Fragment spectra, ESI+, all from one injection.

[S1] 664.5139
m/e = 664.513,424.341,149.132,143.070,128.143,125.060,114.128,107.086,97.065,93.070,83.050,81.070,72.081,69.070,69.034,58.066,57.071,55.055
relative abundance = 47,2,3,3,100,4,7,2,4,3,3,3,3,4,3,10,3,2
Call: Low-mass fragments fit 128.143 C8H18N+, 114.128 C7H16N+, 58.066 C3H8N+. Formula candidates: C39H70NO7+ (score 0.82, explains 100%). Top candidate: [M+H]+ of C39H69NO7. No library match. Observed at 10.8 min.

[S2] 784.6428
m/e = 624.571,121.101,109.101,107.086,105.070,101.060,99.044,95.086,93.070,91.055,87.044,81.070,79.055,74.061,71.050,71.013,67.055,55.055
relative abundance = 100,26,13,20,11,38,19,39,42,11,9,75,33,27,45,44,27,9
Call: Low-mass fragments fit 81.070 C6H9+, 71.050 C4H7O+, 71.013 C3H3O2+. No formula scored well. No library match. Observed at 11.6 min.

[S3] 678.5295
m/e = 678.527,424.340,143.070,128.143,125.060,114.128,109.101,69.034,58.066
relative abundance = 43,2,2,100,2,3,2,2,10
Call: Low-mass fragments fit 128.143 C8H18N+, 58.066 C3H8N+. Formula candidates: C40H72NO7+ (score 0.86, explains 93%). Top candidate: [M+H]+ of C40H71NO7. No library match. Observed at 11.8 min.

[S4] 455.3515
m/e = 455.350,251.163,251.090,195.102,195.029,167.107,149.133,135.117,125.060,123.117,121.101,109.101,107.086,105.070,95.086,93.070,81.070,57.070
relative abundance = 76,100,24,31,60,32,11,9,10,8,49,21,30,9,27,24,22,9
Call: Low-mass fragments fit 121.101 C9H13+, 107.086 C8H11+, 95.086 C7H11+. No formula scored well. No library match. Observed at 9.4 min.

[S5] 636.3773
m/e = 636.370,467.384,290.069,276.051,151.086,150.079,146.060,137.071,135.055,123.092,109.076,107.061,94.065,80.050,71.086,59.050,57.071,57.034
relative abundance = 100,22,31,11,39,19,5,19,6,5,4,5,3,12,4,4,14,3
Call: Low-mass fragments fit 123.092 C7H11N2+, 80.050 C5H6N+, 57.071 C4H9+. No formula scored well. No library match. Observed at 9.7 min.

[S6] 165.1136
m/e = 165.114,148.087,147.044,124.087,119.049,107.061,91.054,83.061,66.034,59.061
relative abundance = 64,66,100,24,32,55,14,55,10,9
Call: Precursor loses NH3 to 148.087. The ion is C8H13N4+. Observed at 8.4 min.

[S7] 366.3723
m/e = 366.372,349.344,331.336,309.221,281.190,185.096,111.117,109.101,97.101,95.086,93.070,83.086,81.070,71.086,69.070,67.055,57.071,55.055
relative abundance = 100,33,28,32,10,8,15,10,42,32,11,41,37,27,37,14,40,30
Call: Precursor loses H2O + NH3 to 331.336. Fragments: 97.101 C7H13+, 83.086 C6H11+, 57.071 C4H9+. C24H48NO+; most likely C24H47NO as [M+H]+. No structure assigned. Observed at 9.9 min.

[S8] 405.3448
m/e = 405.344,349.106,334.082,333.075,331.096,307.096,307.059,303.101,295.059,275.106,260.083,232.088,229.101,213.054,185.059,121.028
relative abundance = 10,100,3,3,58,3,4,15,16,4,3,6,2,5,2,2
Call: The ion is C23H46N2NaO2+. Another ion of the same compound would help confirm this. Much of the strong signal is not assigned to this ion. Observed at 7.7 min.

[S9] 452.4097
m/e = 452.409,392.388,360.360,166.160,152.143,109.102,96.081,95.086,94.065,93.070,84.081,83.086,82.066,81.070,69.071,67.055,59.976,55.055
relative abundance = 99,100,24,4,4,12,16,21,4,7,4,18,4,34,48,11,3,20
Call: Precursor loses C2H4O2 to 392.388. C28H54NO3+; most likely C28H53NO3 as [M+H]+. No structure assigned. Observed at 7.7 min.

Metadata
Acquired on: Q Exactive Plus
Sample metadata: method: C18 reverse phase, positive mode, Q Exactive Plus; material: backyard soil; setting: city: Ladera Ranch; extract: methanol/dichloromethane/ethyl acetate/acetonitrile 1:1:1:1; state: CA
Dataset: Universtiy of Oklahoma USA soils 2019
